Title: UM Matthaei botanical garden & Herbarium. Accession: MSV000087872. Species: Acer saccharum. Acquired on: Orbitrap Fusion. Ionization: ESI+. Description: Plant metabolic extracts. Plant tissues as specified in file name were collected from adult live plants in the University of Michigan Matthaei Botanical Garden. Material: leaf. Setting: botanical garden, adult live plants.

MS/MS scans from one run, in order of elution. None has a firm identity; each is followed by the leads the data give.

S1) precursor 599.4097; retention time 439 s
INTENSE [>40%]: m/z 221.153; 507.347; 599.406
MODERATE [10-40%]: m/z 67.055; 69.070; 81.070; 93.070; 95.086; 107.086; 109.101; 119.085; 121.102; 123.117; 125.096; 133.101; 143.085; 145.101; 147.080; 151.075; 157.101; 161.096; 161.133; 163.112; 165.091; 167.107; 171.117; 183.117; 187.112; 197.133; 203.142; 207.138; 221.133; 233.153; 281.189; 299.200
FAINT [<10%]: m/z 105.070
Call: Tentative formulas, best first: C40H55O4+, score 0.77; C33H60O7P+, score 0.09. The first would be C40H54O4 as [M+H]+. Assuming C40H55O4+: main product ions: 507.347 C33H47O4+, 299.200 C20H27O2+, 281.189 C20H25O+, 233.153 C15H21O2+, 221.153 C14H21O2+, 221.133 C17H17+, 207.138 C13H19O2+, 203.142 C14H19O+, 197.133 C15H17+, 187.112 C13H15O+, 183.117 C14H15+, 171.117 C13H15+, 167.107 C10H15O2+, 165.091 C10H13O2+, 163.112 C11H15O+, 161.133 C12H17+, 161.096 C11H13O+, 157.101 C12H13+, 151.075 C9H11O2+, 147.080 C10H11O+, 145.101 C11H13+, 143.085 C11H11+, 133.101 C10H13+, 125.096 C8H13O+, 123.117 C9H15+, 121.102 C9H13+, 119.085 C9H11+, 109.101 C8H13+, 107.086 C8H11+, 105.070 C8H9+, 95.086 C7H11+, 93.070 C7H9+, 81.070 C6H9+, 69.070 C5H9+, 67.055 C5H7+. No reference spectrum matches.

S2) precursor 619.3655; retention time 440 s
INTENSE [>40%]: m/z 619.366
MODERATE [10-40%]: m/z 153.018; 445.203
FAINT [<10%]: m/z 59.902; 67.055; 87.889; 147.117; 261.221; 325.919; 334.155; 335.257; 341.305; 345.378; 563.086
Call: Low-mass fragments fit 147.117 C11H15+, 67.055 C5H7+. Tentative formulas, best first: C38H51O7+, score 0.10. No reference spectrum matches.

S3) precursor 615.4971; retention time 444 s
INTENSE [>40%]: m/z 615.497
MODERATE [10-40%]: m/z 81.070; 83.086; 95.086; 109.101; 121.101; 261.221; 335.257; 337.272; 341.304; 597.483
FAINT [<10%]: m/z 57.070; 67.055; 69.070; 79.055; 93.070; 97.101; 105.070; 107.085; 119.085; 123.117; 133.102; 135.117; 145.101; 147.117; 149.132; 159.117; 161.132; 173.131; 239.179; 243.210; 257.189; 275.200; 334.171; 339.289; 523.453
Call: Best ion formula, uncertain: C39H67O5+.
Assigned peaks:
  615.497 precursor
  523.453 C36H59O2+ (C3H8O3 lost)
  341.304 C21H41O3+
  339.289 C21H39O3+
  335.257 C21H35O3+
  275.200 C18H27O2+
  261.221 C18H29O+
  257.189 C18H25O+
  243.210 C18H27+
  239.179 C18H23+
  161.132 C12H17+
  159.117 C12H15+
  149.132 C11H17+
  147.117 C11H15+
  145.101 C11H13+
  135.117 C10H15+
  133.102 C10H13+
  123.117 C9H15+
  121.101 C9H13+
  119.085 C9H11+
  109.101 C8H13+
  107.085 C8H11+
  105.070 C8H9+
  97.101 C7H13+
  95.086 C7H11+
  93.070 C7H9+
  83.086 C6H11+
  81.070 C6H9+
  79.055 C6H7+
  69.070 C5H9+
  67.055 C5H7+
  57.070 C4H9+

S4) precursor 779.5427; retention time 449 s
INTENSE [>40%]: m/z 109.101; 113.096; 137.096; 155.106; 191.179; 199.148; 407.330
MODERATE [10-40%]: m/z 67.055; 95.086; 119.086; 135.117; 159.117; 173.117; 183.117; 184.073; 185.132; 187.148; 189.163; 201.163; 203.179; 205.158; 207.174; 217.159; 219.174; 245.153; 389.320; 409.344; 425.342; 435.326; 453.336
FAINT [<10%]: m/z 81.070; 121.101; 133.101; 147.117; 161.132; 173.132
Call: Low-mass fragments fit 173.132 C13H17+, 161.132 C12H17+, 159.117 C12H15+, 147.117 C11H15+, 135.117 C10H15+, 133.101 C10H13+, 121.101 C9H13+, 119.086 C9H11+, 113.096 C7H13O+, 109.101 C8H13+, 95.086 C7H11+, 81.070 C6H9+, 67.055 C5H7+. No formula scored well. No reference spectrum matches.

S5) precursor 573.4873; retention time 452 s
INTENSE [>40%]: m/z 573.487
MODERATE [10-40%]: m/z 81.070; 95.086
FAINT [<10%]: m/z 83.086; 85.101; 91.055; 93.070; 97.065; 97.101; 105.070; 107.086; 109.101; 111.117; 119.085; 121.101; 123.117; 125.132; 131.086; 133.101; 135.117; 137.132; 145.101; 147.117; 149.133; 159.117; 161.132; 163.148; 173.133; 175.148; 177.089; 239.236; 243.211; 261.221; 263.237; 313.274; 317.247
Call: Ion formula C37H65O4+; adduct and structure open. Likely class: Glycerolipids. A better scan would help confirm this.
Assigned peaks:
  573.487 precursor
  317.247 C21H33O2+
  313.274 C19H37O3+
  263.237 C18H31O+
  261.221 C18H29O+
  243.211 C18H27+
  239.236 C16H31O+
  175.148 C13H19+
  173.133 C13H17+
  163.148 C12H19+
  161.132 C12H17+
  159.117 C12H15+
  149.133 C11H17+
  147.117 C11H15+
  145.101 C11H13+
  137.132 C10H17+
  135.117 C10H15+
  133.101 C10H13+
  131.086 C10H11+
  125.132 C9H17+
  123.117 C9H15+
  121.101 C9H13+
  119.085 C9H11+
  111.117 C8H15+
  109.101 C8H13+
  107.086 C8H11+
  105.070 C8H9+
  97.101 C7H13+
  97.065 C6H9O+
  95.086 C7H11+
  93.070 C7H9+
  91.055 C7H7+
  85.101 C6H13+
  83.086 C6H11+
  81.070 C6H9+

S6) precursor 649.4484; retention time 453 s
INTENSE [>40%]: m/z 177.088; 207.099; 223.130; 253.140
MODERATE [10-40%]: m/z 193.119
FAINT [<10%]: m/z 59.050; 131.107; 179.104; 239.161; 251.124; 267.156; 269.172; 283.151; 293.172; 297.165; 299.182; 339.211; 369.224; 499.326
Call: Best ion formula, uncertain: C32H66NaO11+. Another ion of the same compound would help confirm this.
Assigned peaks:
  299.182 C14H28NaO5+
  269.172 C13H26NaO4+
  131.107 C7H15O2+

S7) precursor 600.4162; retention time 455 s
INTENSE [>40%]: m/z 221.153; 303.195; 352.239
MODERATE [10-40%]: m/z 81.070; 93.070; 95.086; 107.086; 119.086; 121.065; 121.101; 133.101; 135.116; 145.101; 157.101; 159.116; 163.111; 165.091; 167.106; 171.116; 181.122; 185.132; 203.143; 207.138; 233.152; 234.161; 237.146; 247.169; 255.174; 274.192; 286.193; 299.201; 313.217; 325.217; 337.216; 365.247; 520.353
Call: Low-mass fragments fit 171.116 C13H15+, 159.116 C12H15+, 157.101 C12H13+, 145.101 C11H13+, 135.116 C10H15+, 133.101 C10H13+, 121.101 C9H13+, 121.065 C8H9O+, 119.086 C9H11+, 107.086 C8H11+, 95.086 C7H11+, 93.070 C7H9+, 81.070 C6H9+. No formula scored well. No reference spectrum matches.

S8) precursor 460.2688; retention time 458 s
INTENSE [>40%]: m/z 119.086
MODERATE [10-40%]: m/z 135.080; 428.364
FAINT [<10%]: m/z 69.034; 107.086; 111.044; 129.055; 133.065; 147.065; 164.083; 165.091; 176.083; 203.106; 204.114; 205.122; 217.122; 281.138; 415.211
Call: Best ion formula, uncertain: C26H38NO6+. A better scan would help confirm this.
Assigned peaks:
  415.211 C24H31O6+ (C2H7N lost)
  281.138 C15H21O5+
  203.106 C13H15O2+
  135.080 C9H11O+
  119.086 C9H11+

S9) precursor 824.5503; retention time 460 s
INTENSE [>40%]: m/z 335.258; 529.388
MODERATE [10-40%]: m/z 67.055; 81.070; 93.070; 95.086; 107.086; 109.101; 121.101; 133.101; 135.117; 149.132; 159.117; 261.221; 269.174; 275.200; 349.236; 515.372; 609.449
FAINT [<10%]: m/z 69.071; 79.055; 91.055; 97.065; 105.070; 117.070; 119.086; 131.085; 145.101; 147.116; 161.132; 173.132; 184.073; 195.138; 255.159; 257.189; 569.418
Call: Low-mass fragments fit 173.132 C13H17+, 161.132 C12H17+, 159.117 C12H15+, 149.132 C11H17+, 147.116 C11H15+, 145.101 C11H13+, 135.117 C10H15+, 133.101 C10H13+, 131.085 C10H11+, 121.101 C9H13+, 119.086 C9H11+, 117.070 C9H9+, 109.101 C8H13+, 107.086 C8H11+, 105.070 C8H9+, 97.065 C6H9O+, 95.086 C7H11+, 93.070 C7H9+, 91.055 C7H7+, 81.070 C6H9+, 79.055 C6H7+, 69.071 C5H9+, 67.055 C5H7+. No formula scored well. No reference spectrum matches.

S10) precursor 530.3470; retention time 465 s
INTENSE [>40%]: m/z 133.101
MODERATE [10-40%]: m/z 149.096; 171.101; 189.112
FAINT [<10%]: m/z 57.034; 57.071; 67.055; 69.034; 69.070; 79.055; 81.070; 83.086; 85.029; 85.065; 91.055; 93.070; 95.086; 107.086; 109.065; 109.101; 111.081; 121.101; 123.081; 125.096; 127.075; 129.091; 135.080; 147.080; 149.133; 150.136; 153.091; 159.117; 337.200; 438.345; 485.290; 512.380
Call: Ion C31H48NO6+, likely [M+NH4]+ of C31H44O6; structure open.
Assigned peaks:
  485.290 C29H41O6+ (C2H7N lost)
  337.200 C19H29O5+
  189.112 C9H17O4+
  171.101 C9H15O3+
  153.091 C9H13O2+
  149.096 C10H13O+
  133.101 C10H13+
  127.075 C7H11O2+
  111.081 C7H11O+
  93.070 C7H9+
  85.065 C5H9O+
  81.070 C6H9+

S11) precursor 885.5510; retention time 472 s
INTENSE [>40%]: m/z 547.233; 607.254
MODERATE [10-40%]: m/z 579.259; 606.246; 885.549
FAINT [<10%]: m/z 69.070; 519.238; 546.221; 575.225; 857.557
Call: Tentatively Pheophytin-b, C=Cc1c(C)c2cc3nc(c4c5[nH]c(cc6nc(cc1[nH]2)C(C=O)=C6CC)c(C)c5C(=O)C4C(=O)OC)C(CCC(=O)OCC=C(C)CCCC(C)CCCC(C)CCCC(C)C)C3C or a related isomer (C55H72N4O6, [M+H]+).
Structure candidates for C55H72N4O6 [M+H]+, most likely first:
  67% Pheophytin-b, C=Cc1c(C)c2cc3nc(c4c5[nH]c(cc6nc(cc1[nH]2)C(C=O)=C6CC)c(C)c5C(=O)C4C(=O)OC)C(CCC(=O)OCC=C(C)CCCC(C)CCCC(C)CCCC(C)C)C3C
  33% not listed
Assigned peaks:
  885.549 precursor
  857.557 C54H73N4O5+ (CO lost)
  607.254 C35H35N4O6+
  606.246 C35H34N4O6+•
  579.259 C34H35N4O5+
  547.233 C33H31N4O4+

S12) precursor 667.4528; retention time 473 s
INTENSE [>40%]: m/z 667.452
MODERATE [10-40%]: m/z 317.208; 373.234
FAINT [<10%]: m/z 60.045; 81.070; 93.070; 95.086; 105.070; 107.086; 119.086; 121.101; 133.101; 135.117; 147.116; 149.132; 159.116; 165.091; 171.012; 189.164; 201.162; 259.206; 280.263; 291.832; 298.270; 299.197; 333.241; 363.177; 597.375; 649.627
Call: Best ion formula, uncertain: C39H64NaO7+.
Assigned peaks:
  667.452 precursor
  597.375 C34H54NaO7+ (C5H10 lost)
  373.234 C21H34NaO4+
  363.177 C18H28NaO6+
  317.208 C18H30NaO3+
  299.197 C18H28NaO2+
  135.117 C10H15+
  133.101 C10H13+
  119.086 C9H11+
  107.086 C8H11+
  95.086 C7H11+
  93.070 C7H9+
  81.070 C6H9+

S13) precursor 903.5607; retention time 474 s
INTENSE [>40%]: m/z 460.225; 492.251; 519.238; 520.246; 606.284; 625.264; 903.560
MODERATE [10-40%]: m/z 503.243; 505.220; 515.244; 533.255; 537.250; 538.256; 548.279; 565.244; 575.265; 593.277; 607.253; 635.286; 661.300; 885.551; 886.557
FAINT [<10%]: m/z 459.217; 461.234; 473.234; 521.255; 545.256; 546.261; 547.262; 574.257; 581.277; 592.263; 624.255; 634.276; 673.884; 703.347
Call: Tentatively C=Cc1c(C)c2cc3nc(c4c5nc(cc6[nH]c(cc1[nH]2)c(C)c6CC)C(C)=C5C(=O)OC4(O)C(=O)OC)C(CCC(=O)OCC=C(C)CCCC(C)CCCC(C)CCCC(C)C)C3C or a related isomer (C55H74N4O7, [M+H]+). A better scan would help confirm this.
Structure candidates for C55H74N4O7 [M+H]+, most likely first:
  56% C=Cc1c(C)c2cc3nc(c4c5nc(cc6[nH]c(cc1[nH]2)c(C)c6CC)C(C)=C5C(=O)OC4(O)C(=O)OC)C(CCC(=O)OCC=C(C)CCCC(C)CCCC(C)CCCC(C)C)C3C
  44% not listed
Assigned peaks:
  903.560 precursor
  886.557 C55H74N4O6+•
  885.551 C55H73N4O6+ (H2O lost)
  703.347 C42H47N4O6+
  661.300 C39H41N4O6+
  635.286 C37H39N4O6+
  625.264 C35H37N4O7+
  607.253 C35H35N4O6+
  606.284 C38H40NO6+
  593.277 C35H37N4O5+
  581.277 C34H37N4O5+
  575.265 C35H35N4O4+
  565.244 C33H33N4O5+
  548.279 C36H38NO4+
  547.262 C35H35N2O4+
  537.250 C32H33N4O4+
  505.220 C30H33O7+

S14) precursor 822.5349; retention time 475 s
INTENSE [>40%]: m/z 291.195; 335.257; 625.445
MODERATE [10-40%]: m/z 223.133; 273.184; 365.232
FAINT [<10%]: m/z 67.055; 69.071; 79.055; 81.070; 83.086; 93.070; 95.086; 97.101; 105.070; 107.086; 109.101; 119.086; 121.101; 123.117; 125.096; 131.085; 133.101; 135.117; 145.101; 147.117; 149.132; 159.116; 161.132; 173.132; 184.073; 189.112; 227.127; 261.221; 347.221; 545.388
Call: Ion C45H76NO12+, likely [M+NH4]+ of C45H72O12; structure open.
Assigned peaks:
  625.445 C39H61O6+
  365.232 C21H33O5+
  335.257 C21H35O3+
  291.195 C18H27O3+
  273.184 C18H25O2+
  261.221 C18H29O+
  223.133 C13H19O3+
  149.132 C11H17+
  145.101 C11H13+
  135.117 C10H15+
  133.101 C10H13+
  125.096 C8H13O+
  121.101 C9H13+
  109.101 C8H13+
  107.086 C8H11+
  95.086 C7H11+
  93.070 C7H9+
  81.070 C6H9+
  69.071 C5H9+
  67.055 C5H7+

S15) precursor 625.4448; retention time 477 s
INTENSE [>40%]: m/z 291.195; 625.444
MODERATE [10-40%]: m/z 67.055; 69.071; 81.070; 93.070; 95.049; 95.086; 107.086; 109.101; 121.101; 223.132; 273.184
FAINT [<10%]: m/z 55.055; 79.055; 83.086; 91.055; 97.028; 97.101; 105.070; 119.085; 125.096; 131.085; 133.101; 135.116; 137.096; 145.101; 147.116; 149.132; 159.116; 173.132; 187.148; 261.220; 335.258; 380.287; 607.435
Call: Best ion formula, uncertain: C39H61O6+.
Assigned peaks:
  625.444 precursor
  607.435 C39H59O5+ (H2O lost)
  335.258 C21H35O3+
  291.195 C18H27O3+
  273.184 C18H25O2+
  261.220 C18H29O+
  223.132 C13H19O3+
  159.116 C12H15+
  149.132 C11H17+
  147.116 C11H15+
  145.101 C11H13+
  135.116 C10H15+
  133.101 C10H13+
  131.085 C10H11+
  125.096 C8H13O+
  121.101 C9H13+
  119.085 C9H11+
  109.101 C8H13+
  107.086 C8H11+
  105.070 C8H9+
  97.101 C7H13+
  97.028 C5H5O2+
  95.086 C7H11+
  95.049 C6H7O+
  93.070 C7H9+
  91.055 C7H7+
  83.086 C6H11+
  81.070 C6H9+
  79.055 C6H7+
  69.071 C5H9+
  67.055 C5H7+
